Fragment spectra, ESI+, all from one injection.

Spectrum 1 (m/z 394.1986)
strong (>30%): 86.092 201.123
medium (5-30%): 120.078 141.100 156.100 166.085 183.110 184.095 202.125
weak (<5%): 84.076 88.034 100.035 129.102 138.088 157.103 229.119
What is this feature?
Likely formula C19H27N3O6 ([M+H]+, ion C19H28N3O6+). Likely class: Polypeptides. This scan alone may not settle the call. Confidence 0.93. Eluted at 4.0 min.
Chance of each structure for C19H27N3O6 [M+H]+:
Asp-Phe-Leu, CC(C)CC(NC(=O)C(Cc1ccccc1)NC(=O)C(N)CC(=O)O)C(=O)O, p=0.30
Asp-Phe-Ile, CCC(C)C(NC(=O)C(Cc1ccccc1)NC(=O)C(N)CC(=O)O)C(=O)O, p=0.16
something else, p=0.54
Peaks:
166.085: C9H12NO2+

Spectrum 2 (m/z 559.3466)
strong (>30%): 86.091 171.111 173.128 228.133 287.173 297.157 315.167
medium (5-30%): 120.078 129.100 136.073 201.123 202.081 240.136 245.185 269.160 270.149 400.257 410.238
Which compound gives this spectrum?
Likely formula C25H46N6O8 ([M+H]+, ion C25H47N6O8+). Likely class: Carboxylic acids and derivatives. Confidence 0.95. Eluted at 4.0 min.
Peaks:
410.238: C19H32N5O5+
287.173: C17H23N2O2+
270.149: C17H20NO2+
245.185: C12H25N2O3+
228.133: C10H18N3O3+
202.081: C7H12N3O4+
173.128: C8H17N2O2+
171.111: C8H15N2O2+

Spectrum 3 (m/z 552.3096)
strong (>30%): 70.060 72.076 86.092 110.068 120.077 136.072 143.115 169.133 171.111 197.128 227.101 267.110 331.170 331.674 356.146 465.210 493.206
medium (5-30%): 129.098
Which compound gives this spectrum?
Likely formula C23H43N7O7 ([M+Na]+, ion C23H43N7NaO7+). This ion alone may not settle the call. Confidence 0.78. Eluted at 4.0 min.
Peaks:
356.146: C15H22N3O7+
197.128: C10H17N2O2+
169.133: C9H17N2O+
110.068: C3H9N3Na+

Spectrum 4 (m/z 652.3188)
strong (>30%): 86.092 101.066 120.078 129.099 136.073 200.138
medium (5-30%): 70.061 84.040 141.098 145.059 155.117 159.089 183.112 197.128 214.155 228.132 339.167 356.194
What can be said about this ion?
Best ion formula, uncertain: C30H46N5O11+. This spectrum alone may not be enough to confirm it. Confidence 0.53. Eluted at 4.0 min.
Peaks:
228.132: C10H18N3O3+
214.155: C10H20N3O2+
200.138: C9H18N3O2+
197.128: C10H17N2O2+
183.112: C9H15N2O2+
155.117: C8H15N2O+

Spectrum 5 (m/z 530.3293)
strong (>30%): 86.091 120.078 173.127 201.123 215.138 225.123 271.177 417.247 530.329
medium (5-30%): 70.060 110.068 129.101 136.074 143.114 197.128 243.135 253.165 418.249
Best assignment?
Likely formula C23H43N7O7 ([M+H]+, ion C23H44N7O7+). This scan alone may not settle the call. Confidence 0.86. Eluted at 4.1 min.
Peaks:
530.329: C23H44N7O7+ precursor
271.177: C12H23N4O3+
225.123: C11H17N2O3+
197.128: C10H17N2O2+
173.127: C8H17N2O2+

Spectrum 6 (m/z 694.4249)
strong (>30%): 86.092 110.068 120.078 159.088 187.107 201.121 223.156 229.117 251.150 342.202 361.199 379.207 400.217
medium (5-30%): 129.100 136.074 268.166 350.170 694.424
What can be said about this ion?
Likely formula C32H55N9O8 ([M+H]+, ion C32H56N9O8+). This scan alone may not settle the call. Confidence 0.84. Eluted at 4.1 min.
Peaks:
694.424: C32H56N9O8+ precursor
223.156: C11H19N4O+
187.107: C8H15N2O3+

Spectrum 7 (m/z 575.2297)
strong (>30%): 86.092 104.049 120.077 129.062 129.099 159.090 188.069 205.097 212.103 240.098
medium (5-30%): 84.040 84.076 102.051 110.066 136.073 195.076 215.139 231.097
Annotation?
Likely formula C26H34N6O7S ([M+H]+, ion C26H35N6O7S+). Confidence 0.86. Eluted at 4.1 min.
Chance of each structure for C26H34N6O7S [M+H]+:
CSCCC(NC(=O)C(CCC(N)=O)NC(=O)C1CCC(=O)N1)C(=O)NC(Cc1c[nH]c2ccccc12)C(=O)O (in silico), p=0.16
something else, p=0.84
Peaks:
240.098: C10H14N3O4+
212.103: C9H14N3O3+
205.097: C11H13N2O2+
195.076: C9H11N2O3+
188.069: C11H10NO2+
104.049: C7H6N+

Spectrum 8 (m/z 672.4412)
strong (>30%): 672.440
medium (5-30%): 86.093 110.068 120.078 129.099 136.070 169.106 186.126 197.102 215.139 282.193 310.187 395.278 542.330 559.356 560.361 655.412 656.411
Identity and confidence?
Precursor loses NH3 to 655.412. Eluted at 4.2 min.

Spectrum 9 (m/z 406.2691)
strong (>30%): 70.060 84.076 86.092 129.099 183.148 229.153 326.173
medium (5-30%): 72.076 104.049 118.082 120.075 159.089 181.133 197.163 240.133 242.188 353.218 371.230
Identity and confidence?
Precursor loses H2O + NH3 to 371.230. Fragments with one fitting formula: 104.049 C7H6N+. Eluted at 4.2 min.

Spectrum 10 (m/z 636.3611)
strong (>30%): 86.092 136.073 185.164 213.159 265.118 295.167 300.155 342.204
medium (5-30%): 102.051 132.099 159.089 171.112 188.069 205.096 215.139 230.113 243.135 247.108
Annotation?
Likely formula C31H49N5O9 ([M+H]+, ion C31H50N5O9+). Confidence 0.75. Eluted at 4.2 min.
Peaks:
300.155: C13H22N3O5+
265.118: C13H17N2O4+
247.108: C13H15N2O3+
243.135: C11H19N2O4+
230.113: C9H16N3O4+
213.159: C11H21N2O2+
205.096: C11H13N2O2+
188.069: C11H10NO2+
185.164: C10H21N2O+
171.112: C8H15N2O2+

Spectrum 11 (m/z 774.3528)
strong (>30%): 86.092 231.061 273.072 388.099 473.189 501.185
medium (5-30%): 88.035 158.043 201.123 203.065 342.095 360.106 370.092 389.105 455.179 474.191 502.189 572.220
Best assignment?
Best ion formula, uncertain: C32H52N7O15+. Confidence 0.55. Eluted at 4.2 min.
Peaks:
572.220: C23H34N5O12+
203.065: C7H11N2O5+

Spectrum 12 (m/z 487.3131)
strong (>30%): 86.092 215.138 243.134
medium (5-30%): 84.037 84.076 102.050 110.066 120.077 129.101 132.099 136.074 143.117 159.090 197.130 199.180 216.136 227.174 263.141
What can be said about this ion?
Likely formula C23H42N4O7 ([M+H]+, ion C23H43N4O7+). This scan alone may not settle the call. Confidence 0.80. Eluted at 4.3 min.
Peaks:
263.141: C19H19O+
243.134: C11H19N2O4+
227.174: C12H23N2O2+
199.180: C11H23N2O+
197.130: C10H17N2O2+
159.090: C10H11N2+
143.117: C7H15N2O+

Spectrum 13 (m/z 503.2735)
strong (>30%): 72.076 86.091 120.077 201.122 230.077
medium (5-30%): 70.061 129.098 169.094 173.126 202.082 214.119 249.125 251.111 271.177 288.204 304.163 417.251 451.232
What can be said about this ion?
Best ion formula, uncertain: C22H39N4O9+. This spectrum alone may not be enough to confirm it. Confidence 0.63. Eluted at 4.3 min.
Peaks:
271.177: C12H23N4O3+
230.077: C8H12N3O5+
202.082: C7H12N3O4+

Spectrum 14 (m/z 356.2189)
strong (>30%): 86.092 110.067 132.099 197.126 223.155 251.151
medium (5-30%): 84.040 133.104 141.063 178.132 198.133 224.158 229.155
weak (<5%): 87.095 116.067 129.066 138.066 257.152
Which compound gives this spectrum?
Composition C17H30N3O5+; not identified further. This scan alone may not settle the call. Eluted at 4.3 min.

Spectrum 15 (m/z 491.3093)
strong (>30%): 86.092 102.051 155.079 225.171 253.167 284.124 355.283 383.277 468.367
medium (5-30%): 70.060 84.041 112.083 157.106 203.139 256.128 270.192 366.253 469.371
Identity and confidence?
Best ion formula, uncertain: C22H43N4O8+. This ion alone may not settle the call. Confidence 0.80. Eluted at 4.4 min.
Peaks:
256.128: C11H18N3O4+
225.171: C11H21N4O+
203.139: C9H19N2O3+

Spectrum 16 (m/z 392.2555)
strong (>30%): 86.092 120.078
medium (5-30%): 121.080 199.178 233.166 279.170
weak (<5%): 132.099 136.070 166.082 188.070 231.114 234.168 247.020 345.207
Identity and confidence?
[M+H]+ of C21H33N3O4; a weak lead is Phe-Leu-Ile, CCC(C)C(NC(=O)C(CC(C)C)NC(=O)C(N)Cc1ccccc1)C(=O)O or something close to it. Likely class: Polypeptides. Confidence 0.52. Eluted at 4.4 min.
Peaks:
279.170: C15H23N2O3+
233.166: C14H21N2O+
231.114: C13H15N2O2+

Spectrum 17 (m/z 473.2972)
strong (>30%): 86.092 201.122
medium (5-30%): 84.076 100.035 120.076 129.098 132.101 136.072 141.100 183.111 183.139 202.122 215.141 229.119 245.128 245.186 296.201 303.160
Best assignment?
Likely formula C22H40N4O7 ([M+H]+, ion C22H41N4O7+). Confidence 0.80. Eluted at 4.4 min.
Peaks:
296.201: C20H26NO+
245.186: C12H25N2O3+
245.128: C14H17N2O2+
229.119: C10H17N2O4+
202.122: C13H16NO+
183.111: C9H15N2O2+
132.101: C6H14NO2+

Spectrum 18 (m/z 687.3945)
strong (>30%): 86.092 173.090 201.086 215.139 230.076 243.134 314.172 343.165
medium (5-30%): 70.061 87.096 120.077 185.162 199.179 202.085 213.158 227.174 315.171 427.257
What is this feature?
Best ion formula, uncertain: C31H55N6O11+. Confidence 0.69. Eluted at 4.5 min.
Peaks:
427.257: C20H35N4O6+
230.076: C8H12N3O5+
227.174: C12H23N2O2+
202.085: C12H12NO2+
201.086: C8H13N2O4+
199.179: C11H23N2O+

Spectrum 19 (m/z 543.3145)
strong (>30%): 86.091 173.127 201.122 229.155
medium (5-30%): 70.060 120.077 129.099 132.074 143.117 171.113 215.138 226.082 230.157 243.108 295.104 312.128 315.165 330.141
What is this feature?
Likely formula C24H42N6O8 ([M+H]+, ion C24H43N6O8+). Confidence 0.81. Eluted at 4.5 min.
Peaks:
330.141: C12H20N5O6+
315.165: C13H23N4O5+
312.128: C12H18N5O5+
229.155: C11H21N2O3+
226.082: C9H12N3O4+
173.127: C8H17N2O2+
171.113: C8H15N2O2+
143.117: C7H15N2O+

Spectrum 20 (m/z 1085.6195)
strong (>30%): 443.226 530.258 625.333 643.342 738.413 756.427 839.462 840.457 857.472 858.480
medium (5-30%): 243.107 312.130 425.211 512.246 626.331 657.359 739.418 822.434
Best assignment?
Likely formula C24H42N6O8 ([2M+H]+, ion C48H85N12O16+). This ion alone may not settle the call. Confidence 0.71. Eluted at 4.5 min.

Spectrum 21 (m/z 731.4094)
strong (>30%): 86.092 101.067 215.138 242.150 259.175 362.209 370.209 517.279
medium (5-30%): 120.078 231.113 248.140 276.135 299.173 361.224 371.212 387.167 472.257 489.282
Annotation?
Likely formula C35H54N8O9 ([M+H]+, ion C35H55N8O9+). Confidence 0.80. Eluted at 4.5 min.
Peaks:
259.175: C11H23N4O3+
248.140: C13H18N3O2+
242.150: C11H20N3O3+
231.113: C13H15N2O2+

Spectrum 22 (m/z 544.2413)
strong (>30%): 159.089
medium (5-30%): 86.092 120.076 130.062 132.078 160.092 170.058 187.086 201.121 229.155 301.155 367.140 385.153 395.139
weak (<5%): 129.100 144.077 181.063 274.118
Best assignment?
Best ion formula, uncertain: C26H34N5O8+. Confidence 0.72. Eluted at 4.6 min.
Peaks:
395.139: C25H19N2O3+
385.153: C24H21N2O3+
301.155: C17H21N2O3+
274.118: C14H16N3O3+
229.155: C11H21N2O3+
187.086: C11H11N2O+
144.077: C5H10N3O2+
130.062: C4H8N3O2+

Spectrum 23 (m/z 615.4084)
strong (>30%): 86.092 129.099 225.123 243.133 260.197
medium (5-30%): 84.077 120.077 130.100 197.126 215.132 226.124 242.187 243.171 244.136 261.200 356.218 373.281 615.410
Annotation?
Likely formula C29H54N6O8 ([M+H]+, ion C29H55N6O8+). Eluted at 4.6 min.

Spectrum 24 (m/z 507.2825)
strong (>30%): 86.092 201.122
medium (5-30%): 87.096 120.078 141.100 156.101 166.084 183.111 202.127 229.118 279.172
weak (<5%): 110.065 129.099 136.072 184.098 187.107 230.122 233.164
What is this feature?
[M+H]+ of C25H38N4O7; a weak lead is CC(C)CC(NC(=O)C(NC(=O)C(N)CCC(=O)O)C(C)C)C(=O)NC(Cc1ccccc1)C(=O)O or something close to it. Likely class: Polypeptides. Confidence 0.53. Eluted at 4.6 min.
Peaks:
229.118: C10H17N2O4+
183.111: C9H15N2O2+
156.101: C8H14NO2+

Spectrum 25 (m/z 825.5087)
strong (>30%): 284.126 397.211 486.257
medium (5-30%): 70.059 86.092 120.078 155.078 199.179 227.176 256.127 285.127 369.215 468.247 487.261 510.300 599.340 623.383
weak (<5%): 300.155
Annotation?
Best ion formula, uncertain: C39H69N8O11+. Confidence 0.76. Eluted at 4.7 min.
Peaks:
468.247: C21H34N5O7+
227.176: C12H23N2O2+
199.179: C11H23N2O+

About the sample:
Source: Homo sapiens
MS platform: maXis
Clinical group: cystic fibrosis
Extract: ethyl acetate and methanol
Method: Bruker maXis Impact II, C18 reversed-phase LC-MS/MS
Material: sputum
Title: Longitudinal CF Sputum Samples
